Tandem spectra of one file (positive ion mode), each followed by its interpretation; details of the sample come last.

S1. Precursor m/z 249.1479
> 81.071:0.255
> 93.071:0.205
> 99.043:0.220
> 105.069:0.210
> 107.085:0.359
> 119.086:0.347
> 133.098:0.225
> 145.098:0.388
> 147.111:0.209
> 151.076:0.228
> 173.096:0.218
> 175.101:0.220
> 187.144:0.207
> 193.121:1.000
Fragments: 193.121 C12H17O2+, 173.096 C12H13O+, 119.086 C9H11+, 107.085 C8H11+, 99.043 C5H7O2+, 81.071 C6H9+. Likely formula C15H20O3 ([M+H]+, ion C15H21O3+). RT = 11.6 min

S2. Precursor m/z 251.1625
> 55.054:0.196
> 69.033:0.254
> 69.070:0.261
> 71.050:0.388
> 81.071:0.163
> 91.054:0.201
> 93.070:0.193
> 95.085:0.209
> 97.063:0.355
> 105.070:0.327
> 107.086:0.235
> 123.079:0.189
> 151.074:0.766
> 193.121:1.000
Assigned ions: 193.121 C12H17O2+, 151.074 C9H11O2+, 97.063 C6H9O+, 71.050 C4H7O+. Likely formula C15H22O3 ([M+H]+, ion C15H23O3+). RT = 11.4 min

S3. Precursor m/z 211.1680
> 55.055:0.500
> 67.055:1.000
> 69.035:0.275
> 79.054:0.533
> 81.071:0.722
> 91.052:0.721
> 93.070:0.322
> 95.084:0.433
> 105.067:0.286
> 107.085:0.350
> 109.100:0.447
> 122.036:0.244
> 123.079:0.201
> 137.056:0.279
Main product ions: 91.052 C7H7+, 81.071 C6H9+, 79.054 C6H7+, 67.055 C5H7+. Likely formula C13H22O2 ([M+H]+, ion C13H23O2+). RT = 11.5 min

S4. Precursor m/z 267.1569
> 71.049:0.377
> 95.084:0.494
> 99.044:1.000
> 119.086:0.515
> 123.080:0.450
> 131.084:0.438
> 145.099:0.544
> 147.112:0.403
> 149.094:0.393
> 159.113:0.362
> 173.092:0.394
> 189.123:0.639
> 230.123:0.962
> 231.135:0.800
Neutral losses: 2 H2O to 231.135. Peaks explained: 149.094 C10H13O+, 123.080 C8H11O+, 119.086 C9H11+, 99.044 C5H7O2+, 95.084 C7H11+, 71.049 C4H7O+. Likely formula C15H22O4 ([M+H]+, ion C15H23O4+). RT = 11.7 min.
Possible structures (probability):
- CC1=COC2OC3(C)CCC4C(C)CCC1C24OO3 as [M+H]+ 0.23
- Dihydroartemisinin, CC1CCC2C(C)C(O)OC3OC4(C)CCC1C32OO4 as [M+H-H2O]+ 0.19
- something else 0.58

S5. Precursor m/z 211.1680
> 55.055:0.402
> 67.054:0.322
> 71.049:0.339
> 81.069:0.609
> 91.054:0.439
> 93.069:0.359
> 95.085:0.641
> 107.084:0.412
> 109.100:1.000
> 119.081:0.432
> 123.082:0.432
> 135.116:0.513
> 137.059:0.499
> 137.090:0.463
Main product ions: 109.100 C8H13+, 95.085 C7H11+, 81.069 C6H9+. Likely formula C13H22O2 ([M+H]+, ion C13H23O2+). RT = 11.5 min

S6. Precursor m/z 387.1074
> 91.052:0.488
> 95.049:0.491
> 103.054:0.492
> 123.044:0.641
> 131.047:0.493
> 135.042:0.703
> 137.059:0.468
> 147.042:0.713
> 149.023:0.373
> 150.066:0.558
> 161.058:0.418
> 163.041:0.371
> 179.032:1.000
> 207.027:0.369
Fragments: 179.032 C9H7O4+, 147.042 C9H7O2+, 135.042 C8H7O2+, 123.044 C7H7O2+, 103.054 C8H7+, 95.049 C6H7O+. Likely formula C20H18O8 ([M+H]+, ion C20H19O8+). Likely class: Coumarinolignans. RT = 12.2 min.
Possible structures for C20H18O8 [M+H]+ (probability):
- Cleomiscosin B, COc1cc(C2Oc3c(c(OC)cc4ccc(=O)oc34)OC2CO)ccc1O 0.30
- Cleomiscosin A, COc1cc(C2Oc3c(OC)cc4ccc(=O)oc4c3OC2CO)ccc1O 0.25
- COc1cc(O)cc(C2Oc3c(c(OC)cc4ccc(=O)oc34)OC2CO)c1 0.03
- something else 0.42

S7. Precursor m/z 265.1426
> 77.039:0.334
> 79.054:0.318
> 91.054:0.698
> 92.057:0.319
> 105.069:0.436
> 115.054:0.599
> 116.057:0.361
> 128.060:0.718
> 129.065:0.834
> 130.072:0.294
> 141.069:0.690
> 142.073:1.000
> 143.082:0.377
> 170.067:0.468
Composition C15H21O4+; not identified further. A better scan would help confirm this. Much of the strong signal is not assigned to this ion. RT = 12.0 min

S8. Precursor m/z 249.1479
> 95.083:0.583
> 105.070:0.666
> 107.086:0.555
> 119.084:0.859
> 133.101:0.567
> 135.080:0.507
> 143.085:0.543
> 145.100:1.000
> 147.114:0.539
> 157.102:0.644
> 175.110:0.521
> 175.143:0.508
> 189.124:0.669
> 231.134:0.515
Likely formula C15H20O3 ([M+H]+, ion C15H21O3+). Likely class: Prenol lipids. A better scan would help confirm this. RT = 11.8 min

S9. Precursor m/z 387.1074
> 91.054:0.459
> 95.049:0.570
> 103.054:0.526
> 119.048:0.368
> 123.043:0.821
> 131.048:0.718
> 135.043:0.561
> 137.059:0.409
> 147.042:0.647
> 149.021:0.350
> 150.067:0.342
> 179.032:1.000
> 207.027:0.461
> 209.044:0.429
Fragment formulas: 179.032 C9H7O4+, 123.043 C7H7O2+. Likely formula C20H18O8 ([M+H]+, ion C20H19O8+). Likely class: Coumarinolignans. RT = 12.1 min.
Possible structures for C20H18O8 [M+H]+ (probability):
- Cleomiscosin B, COc1cc(C2Oc3c(c(OC)cc4ccc(=O)oc34)OC2CO)ccc1O 0.30
- Cleomiscosin A, COc1cc(C2Oc3c(OC)cc4ccc(=O)oc4c3OC2CO)ccc1O 0.25
- COc1cc(O)cc(C2Oc3c(c(OC)cc4ccc(=O)oc34)OC2CO)c1 0.03
- something else 0.42

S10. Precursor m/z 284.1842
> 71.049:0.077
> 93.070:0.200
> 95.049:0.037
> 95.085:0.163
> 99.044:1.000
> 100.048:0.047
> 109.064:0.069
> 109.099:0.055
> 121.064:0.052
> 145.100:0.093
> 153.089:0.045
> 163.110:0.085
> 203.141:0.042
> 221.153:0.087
Main product ions: 99.044 C5H7O2+, 93.070 C7H9+. Likely formula C15H22O4 ([M+NH4]+, ion C15H26NO4+). RT = 11.4 min

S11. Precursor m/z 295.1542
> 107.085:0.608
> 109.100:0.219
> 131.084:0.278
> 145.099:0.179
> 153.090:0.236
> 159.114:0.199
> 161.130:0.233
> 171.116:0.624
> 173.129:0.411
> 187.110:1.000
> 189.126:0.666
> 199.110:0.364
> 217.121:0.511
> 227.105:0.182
Assigned ions: 189.126 C13H17O+, 187.110 C13H15O+. Best ion formula, uncertain: C16H23O5+. RT = 12.2 min

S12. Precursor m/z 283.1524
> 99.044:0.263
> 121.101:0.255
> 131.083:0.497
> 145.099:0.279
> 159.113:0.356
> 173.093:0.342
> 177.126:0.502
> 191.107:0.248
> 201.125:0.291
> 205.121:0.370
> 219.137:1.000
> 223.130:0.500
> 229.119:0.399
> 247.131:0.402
Neutral losses: 2 H2O to 247.131, 3 H2O to 229.119, CH2O2 + H2O to 219.137. Fragments: 247.131 C15H19O3+, 229.119 C15H17O2+, 219.137 C14H19O2+, 205.121 C13H17O2+, 201.125 C14H17O+, 177.126 C12H17O+. [M+H]+ of C15H22O5; probably artemisinin, CC1CCC2C(C)C(=O)OC3OC4(C)CCC1C32OO4 or a near isomer. RT = 12.0 min.
Possible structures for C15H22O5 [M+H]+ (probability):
- artemisinin, CC1CCC2C(C)C(=O)OC3OC4(C)CCC1C32OO4 0.48
- CC1CCC2C(C)C(=O)OC3C4CC1C23OOC4(C)O 0.11
- CC1C(=O)OC2OC3(C)CCC4(C)CCCC1C24OO3 0.08
- CC1CCC2C(C)C(=O)OC23C2OOC(C)(CCC13)O2 0.07
- CC1CCC2C(C)C(=O)OC3OC4CC1C32OC4(C)O 0.06
- something else 0.20

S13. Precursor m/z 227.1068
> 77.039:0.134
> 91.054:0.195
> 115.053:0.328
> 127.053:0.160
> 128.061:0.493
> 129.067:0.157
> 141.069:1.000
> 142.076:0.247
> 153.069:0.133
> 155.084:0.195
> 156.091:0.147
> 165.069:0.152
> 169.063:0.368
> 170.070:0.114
Composition C15H15O2+; not identified further. A better scan would help confirm this. RT = 12.0 min

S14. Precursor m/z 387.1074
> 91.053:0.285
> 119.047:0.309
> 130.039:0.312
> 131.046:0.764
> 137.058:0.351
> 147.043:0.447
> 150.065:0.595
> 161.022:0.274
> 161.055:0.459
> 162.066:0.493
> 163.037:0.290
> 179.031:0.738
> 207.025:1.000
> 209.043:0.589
Composition C20H19O8+; not identified further. Likely class: Coumarinolignans. RT = 12.2 min

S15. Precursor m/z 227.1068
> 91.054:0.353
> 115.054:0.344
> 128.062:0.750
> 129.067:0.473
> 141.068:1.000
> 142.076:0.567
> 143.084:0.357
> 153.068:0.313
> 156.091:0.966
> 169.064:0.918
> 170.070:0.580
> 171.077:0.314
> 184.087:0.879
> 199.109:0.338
Composition C15H15O2+; not identified further. A better scan would help confirm this. RT = 11.9 min

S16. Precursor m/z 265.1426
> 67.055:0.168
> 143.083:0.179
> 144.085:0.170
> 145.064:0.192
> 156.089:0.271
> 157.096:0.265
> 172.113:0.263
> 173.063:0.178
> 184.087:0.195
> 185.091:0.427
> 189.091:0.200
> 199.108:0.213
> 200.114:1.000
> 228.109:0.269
Likely formula C15H20O4 ([M+H]+, ion C15H21O4+). Much of the strong signal is not assigned to this ion. RT = 12.0 min

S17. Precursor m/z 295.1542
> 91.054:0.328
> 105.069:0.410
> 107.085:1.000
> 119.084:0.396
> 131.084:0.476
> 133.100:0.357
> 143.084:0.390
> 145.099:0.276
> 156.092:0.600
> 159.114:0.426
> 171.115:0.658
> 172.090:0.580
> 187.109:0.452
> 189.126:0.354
Fragment formulas: 187.109 C13H15O+, 171.115 C13H15+, 107.085 C8H11+. Likely formula C16H22O5 ([M+H]+, ion C16H23O5+). RT = 12.2 min

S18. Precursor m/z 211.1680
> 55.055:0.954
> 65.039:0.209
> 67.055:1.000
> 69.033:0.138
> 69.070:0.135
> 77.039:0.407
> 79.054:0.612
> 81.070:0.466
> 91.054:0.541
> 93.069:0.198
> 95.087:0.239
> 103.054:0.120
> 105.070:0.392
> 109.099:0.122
Fragments: 91.054 C7H7+, 79.054 C6H7+, 67.055 C5H7+, 55.055 C4H7+. Likely formula C13H22O2 ([M+H]+, ion C13H23O2+). RT = 11.4 min

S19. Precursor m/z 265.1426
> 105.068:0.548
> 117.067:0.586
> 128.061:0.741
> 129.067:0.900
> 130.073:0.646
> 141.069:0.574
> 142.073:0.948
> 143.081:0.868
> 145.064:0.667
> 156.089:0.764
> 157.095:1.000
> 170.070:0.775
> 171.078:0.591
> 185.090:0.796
Assigned ions: 171.078 C12H11O+, 145.064 C10H9O+, 141.069 C11H9+, 105.068 C8H9+. Likely formula C15H20O4 ([M+H]+, ion C15H21O4+). Much of the strong signal is not assigned to this ion. RT = 12.0 min

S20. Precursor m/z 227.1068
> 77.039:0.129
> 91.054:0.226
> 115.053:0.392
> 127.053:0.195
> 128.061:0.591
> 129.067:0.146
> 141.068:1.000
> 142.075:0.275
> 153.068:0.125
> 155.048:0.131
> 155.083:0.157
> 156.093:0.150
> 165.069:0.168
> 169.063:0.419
Composition C15H15O2+; not identified further. A better scan would help confirm this. RT = 12.1 min

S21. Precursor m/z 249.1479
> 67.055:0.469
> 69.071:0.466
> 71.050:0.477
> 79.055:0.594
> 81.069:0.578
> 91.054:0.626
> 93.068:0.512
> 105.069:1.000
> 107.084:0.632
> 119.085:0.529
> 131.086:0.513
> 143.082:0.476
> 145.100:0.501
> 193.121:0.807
Fragment formulas: 193.121 C12H17O2+, 107.084 C8H11+, 105.069 C8H9+. Likely formula C15H20O3 ([M+H]+, ion C15H21O3+). RT = 11.6 min

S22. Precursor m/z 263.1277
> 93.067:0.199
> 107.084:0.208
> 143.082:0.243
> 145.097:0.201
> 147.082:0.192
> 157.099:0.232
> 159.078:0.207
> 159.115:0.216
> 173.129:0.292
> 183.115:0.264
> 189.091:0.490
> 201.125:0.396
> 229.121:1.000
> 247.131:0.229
Fragments: 201.125 C14H17O+, 189.091 C12H13O2+. Composition C15H19O4+; not identified further. RT = 11.6 min

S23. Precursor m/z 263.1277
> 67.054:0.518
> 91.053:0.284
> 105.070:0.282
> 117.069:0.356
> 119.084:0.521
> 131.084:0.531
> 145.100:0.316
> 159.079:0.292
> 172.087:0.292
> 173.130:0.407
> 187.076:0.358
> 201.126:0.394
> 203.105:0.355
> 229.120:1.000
Neutral losses: C2H4O2 to 203.105, C6H10O4 to 117.069. Assigned ions: 119.084 C9H11+, 67.054 C5H7+. Composition C15H19O4+; not identified further. RT = 12.3 min

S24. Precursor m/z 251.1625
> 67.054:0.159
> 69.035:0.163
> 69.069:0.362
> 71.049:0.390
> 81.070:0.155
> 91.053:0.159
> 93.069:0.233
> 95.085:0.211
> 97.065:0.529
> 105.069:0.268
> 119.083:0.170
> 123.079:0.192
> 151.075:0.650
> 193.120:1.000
Main product ions: 193.120 C12H17O2+, 151.075 C9H11O2+. Likely formula C15H22O3 ([M+H]+, ion C15H23O3+). RT = 11.5 min

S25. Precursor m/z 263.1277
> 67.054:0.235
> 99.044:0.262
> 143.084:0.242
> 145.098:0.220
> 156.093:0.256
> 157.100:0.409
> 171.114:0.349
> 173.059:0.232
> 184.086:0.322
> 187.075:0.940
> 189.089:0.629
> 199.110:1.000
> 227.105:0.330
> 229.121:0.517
Main product ions: 227.105 C15H15O2+, 199.110 C14H15O+, 189.089 C12H13O2+, 187.075 C12H11O2+, 157.100 C12H13+, 99.044 C5H7O2+. Likely formula C15H18O4 ([M+H]+, ion C15H19O4+). RT = 11.9 min

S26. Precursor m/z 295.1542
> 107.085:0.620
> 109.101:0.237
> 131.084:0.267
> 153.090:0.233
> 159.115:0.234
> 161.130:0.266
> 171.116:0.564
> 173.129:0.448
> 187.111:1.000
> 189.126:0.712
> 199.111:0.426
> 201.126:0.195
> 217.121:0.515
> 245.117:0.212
Peaks explained: 189.126 C13H17O+, 187.111 C13H15O+, 171.116 C13H15+, 107.085 C8H11+. Best ion formula, uncertain: C16H23O5+. RT = 12.3 min

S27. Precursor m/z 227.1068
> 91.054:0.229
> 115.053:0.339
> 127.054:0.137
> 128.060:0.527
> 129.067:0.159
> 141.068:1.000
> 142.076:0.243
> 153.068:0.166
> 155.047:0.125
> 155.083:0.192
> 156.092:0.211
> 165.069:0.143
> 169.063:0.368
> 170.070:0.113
Composition C15H15O2+; not identified further. A better scan would help confirm this. RT = 11.9 min

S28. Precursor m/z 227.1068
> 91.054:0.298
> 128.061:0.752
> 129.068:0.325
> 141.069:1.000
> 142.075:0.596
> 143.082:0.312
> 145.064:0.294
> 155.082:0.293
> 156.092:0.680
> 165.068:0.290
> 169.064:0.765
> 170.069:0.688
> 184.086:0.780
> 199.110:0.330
Composition C15H15O2+; not identified further. A better scan would help confirm this. RT = 12.1 min

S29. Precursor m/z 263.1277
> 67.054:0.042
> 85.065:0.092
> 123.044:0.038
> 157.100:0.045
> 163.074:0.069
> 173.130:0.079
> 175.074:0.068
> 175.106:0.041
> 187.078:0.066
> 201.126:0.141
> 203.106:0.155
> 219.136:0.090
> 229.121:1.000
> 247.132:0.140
Neutral losses: C2H4O2 to 203.106. Assigned ions: 219.136 C14H19O2+, 203.106 C13H15O2+, 201.126 C14H17O+, 173.130 C13H17+, 163.074 C10H11O2+, 85.065 C5H9O+. Composition C15H19O4+; not identified further. RT = 12.3 min

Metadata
Source: Sarcandra hainanensis
MS platform: 6520B Q-TOF LC/MS
Material: plant extract
Study: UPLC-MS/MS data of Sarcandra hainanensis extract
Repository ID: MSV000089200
